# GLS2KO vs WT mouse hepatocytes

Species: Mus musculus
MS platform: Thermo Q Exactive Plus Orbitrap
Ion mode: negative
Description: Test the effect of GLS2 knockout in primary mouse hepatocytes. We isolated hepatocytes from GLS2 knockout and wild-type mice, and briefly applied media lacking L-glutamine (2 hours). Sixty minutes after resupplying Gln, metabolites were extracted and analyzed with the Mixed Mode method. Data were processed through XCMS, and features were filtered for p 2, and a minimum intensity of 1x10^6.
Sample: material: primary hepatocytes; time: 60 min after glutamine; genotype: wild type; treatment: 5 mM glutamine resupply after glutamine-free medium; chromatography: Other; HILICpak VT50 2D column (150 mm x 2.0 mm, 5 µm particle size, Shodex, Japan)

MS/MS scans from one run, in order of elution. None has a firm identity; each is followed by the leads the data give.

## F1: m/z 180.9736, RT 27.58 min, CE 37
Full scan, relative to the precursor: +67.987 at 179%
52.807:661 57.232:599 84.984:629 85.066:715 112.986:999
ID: Ion formula probably C3HF3NaO4-. Another ion of the same compound would help confirm this. Some main peaks are unassigned, so the spectrum may be mixed.

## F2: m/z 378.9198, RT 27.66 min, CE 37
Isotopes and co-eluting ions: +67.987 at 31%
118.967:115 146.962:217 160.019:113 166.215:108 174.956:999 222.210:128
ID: Reads as inorganic or metal-containing ion. Confidence 0.80.

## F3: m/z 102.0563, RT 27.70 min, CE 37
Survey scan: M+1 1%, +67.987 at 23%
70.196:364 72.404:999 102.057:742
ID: Ion formula probably C4H8NO2-. Possibly formed in the source. Some main peaks are unassigned, so the spectrum may be mixed.

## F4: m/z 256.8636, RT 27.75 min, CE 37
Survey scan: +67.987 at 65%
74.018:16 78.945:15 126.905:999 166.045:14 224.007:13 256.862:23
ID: Reads as inorganic or metal-containing ion. Confidence 0.65.

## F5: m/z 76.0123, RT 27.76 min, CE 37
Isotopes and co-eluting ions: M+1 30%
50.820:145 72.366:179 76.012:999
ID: Composition C2H3O3-; not identified further. The selected precursor is its M+1 isotope peak.

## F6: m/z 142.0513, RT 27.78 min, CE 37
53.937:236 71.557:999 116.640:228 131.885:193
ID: Ion formula probably C6H8NO3-. This scan alone may not settle the call. Some main peaks are unassigned, so the spectrum may be mixed.

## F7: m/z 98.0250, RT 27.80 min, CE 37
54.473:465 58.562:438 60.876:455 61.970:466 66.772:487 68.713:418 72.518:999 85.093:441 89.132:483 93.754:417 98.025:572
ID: Ion formula probably C4H4NO2-. Another ion of the same compound would help confirm this. Some main peaks are unassigned, so the spectrum may be mixed.

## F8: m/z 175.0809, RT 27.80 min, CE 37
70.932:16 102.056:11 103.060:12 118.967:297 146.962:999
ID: Reads as inorganic or metal-containing ion. Confidence 0.80. The spectrum may be mixed.

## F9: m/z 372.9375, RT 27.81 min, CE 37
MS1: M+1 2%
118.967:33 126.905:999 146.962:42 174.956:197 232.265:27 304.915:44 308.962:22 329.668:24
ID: Reads as inorganic or metal-containing ion. Confidence 0.80.

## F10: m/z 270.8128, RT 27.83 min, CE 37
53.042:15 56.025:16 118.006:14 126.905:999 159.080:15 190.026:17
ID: Reads as inorganic or metal-containing ion. Confidence 0.65.

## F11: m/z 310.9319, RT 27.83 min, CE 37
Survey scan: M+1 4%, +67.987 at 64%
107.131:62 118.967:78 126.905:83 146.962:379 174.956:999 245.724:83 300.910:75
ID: Reads as inorganic or metal-containing ion. Confidence 0.80.

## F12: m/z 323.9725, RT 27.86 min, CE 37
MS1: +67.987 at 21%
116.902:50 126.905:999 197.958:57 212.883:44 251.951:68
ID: Reads as inorganic or metal-containing ion. Confidence 0.65.

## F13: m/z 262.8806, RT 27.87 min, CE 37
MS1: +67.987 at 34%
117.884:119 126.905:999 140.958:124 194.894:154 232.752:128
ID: Reads as inorganic or metal-containing ion. Confidence 0.65.

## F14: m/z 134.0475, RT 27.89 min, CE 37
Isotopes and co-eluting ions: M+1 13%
92.026:55[C4H2N3- (CH2N2 lost)] 107.037:210[C4H3N4- (HCN lost)] 126.032:39 131.128:44 134.048:999[precursor]
ID: [M-H]- of C5H5N5, probably Adenine, Nc1nc[nH]c2ncnc1-2. Confidence 0.76.
Possible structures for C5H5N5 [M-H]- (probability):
0.76 Adenine, Nc1nc[nH]c2ncnc1-2
0.06 1H-Pyrazolo[3,4-d]pyrimidin-4-amine, Nc1ncnc2[nH]ncc12
0.05 1,6-dihydroimidazo[4,5-e][1,2,4]triazepine, C1=NNC=Nc2nc[nH]c21
0.13 not listed

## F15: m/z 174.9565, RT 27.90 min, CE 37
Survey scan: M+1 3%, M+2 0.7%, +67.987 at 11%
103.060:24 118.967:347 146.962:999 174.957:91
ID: Reads as inorganic or metal-containing ion. Confidence 0.80.
